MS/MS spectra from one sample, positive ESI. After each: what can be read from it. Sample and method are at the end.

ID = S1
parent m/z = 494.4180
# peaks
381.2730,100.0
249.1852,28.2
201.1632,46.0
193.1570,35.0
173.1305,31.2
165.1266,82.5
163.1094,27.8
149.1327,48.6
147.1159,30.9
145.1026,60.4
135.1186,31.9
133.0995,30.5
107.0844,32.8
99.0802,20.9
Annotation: Best ion formula, uncertain: C30H56NO4+. Eluted at 9.1 min.

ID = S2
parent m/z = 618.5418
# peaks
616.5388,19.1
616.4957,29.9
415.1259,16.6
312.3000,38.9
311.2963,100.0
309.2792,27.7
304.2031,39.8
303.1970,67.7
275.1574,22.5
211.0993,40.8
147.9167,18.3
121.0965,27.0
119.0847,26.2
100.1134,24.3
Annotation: Small ions: 121.0965 C4H13N2O2+, 119.0847 C9H11+. Eluted at 13.0 min.

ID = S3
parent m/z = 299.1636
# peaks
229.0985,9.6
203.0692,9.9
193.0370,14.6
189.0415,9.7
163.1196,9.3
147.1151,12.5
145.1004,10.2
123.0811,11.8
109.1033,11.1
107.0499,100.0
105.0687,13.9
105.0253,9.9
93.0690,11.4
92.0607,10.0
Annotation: Fragment formulas: 105.0687 C8H9+, 93.0690 C7H9+. Best ion formula, uncertain: C19H23O3+. Eluted at 5.6 min.

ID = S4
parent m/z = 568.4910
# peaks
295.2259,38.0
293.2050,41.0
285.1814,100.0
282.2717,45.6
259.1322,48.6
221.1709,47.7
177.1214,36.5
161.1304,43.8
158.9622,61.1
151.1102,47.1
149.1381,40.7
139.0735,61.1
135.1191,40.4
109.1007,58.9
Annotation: Assigned ions: 295.2259 C18H31O3+, 109.1007 C8H13+. Best ion formula, uncertain: C34H66NO5+. Some main peaks are unassigned, so the spectrum may be mixed. Eluted at 11.3 min.

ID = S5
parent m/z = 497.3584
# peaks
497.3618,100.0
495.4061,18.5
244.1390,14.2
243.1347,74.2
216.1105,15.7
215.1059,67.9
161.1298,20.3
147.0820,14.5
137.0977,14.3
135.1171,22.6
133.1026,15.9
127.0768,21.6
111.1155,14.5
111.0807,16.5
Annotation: Assigned ions: 243.1347 C14H20NaO2+, 215.1059 C14H15O2+, 135.1171 C10H15+, 111.0807 C7H11O+. Best ion formula, uncertain: C30H50NaO4+. Eluted at 10.2 min.

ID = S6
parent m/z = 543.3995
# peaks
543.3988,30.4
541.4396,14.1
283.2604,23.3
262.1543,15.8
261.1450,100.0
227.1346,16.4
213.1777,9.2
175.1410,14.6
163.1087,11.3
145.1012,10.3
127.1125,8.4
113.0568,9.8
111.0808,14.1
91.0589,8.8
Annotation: Small ions: 145.1012 C11H13+, 111.0808 C7H11O+. Eluted at 9.9 min.

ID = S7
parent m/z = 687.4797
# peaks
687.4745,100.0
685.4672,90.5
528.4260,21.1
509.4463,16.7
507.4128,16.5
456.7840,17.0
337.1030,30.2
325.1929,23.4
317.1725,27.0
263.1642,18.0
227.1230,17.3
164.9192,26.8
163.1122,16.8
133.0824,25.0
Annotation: Unassigned. Eluted at 8.8 min.

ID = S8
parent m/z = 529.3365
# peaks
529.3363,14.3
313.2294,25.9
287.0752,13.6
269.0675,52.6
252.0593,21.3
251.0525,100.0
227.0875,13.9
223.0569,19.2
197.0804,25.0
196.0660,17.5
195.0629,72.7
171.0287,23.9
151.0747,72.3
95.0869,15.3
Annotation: Small ions: 171.0287 C7H7O5+. Eluted at 9.0 min.

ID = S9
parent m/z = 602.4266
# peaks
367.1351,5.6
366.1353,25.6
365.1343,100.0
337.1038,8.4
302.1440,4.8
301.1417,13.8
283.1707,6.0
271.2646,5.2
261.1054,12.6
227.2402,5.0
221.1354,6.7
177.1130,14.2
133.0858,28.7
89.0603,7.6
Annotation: Small ions: 133.0858 C6H13O3+, 89.0603 C4H9O2+. Possible markers: 133.0858 (polyethylene glycol unit). Eluted at 7.3 min.

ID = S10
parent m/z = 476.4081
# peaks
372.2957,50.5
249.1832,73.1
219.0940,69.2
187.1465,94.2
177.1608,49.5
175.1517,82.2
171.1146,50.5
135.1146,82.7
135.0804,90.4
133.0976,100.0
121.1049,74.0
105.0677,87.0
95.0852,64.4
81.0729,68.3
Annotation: Main product ions: 249.1832 C16H25O2+, 135.0804 C9H11O+, 95.0852 C7H11+. Best ion formula, uncertain: C30H54NO3+. Some main peaks are unassigned, so the spectrum may be mixed. Eluted at 10.0 min.

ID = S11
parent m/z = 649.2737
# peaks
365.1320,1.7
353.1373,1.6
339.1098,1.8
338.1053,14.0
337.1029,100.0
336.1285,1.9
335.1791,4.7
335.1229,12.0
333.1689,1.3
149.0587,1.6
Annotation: Candidate ion formulas, none certain: C35H41N2O10+ 0.09. Eluted at 4.6 min.

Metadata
Species: Homo sapiens
Acquired on: maXis
Study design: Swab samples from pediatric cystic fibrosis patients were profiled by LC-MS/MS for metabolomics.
Method: maXis LC-MS/MS
Clinical group: pediatric cystic fibrosis
Dataset: Pediatric CF samples
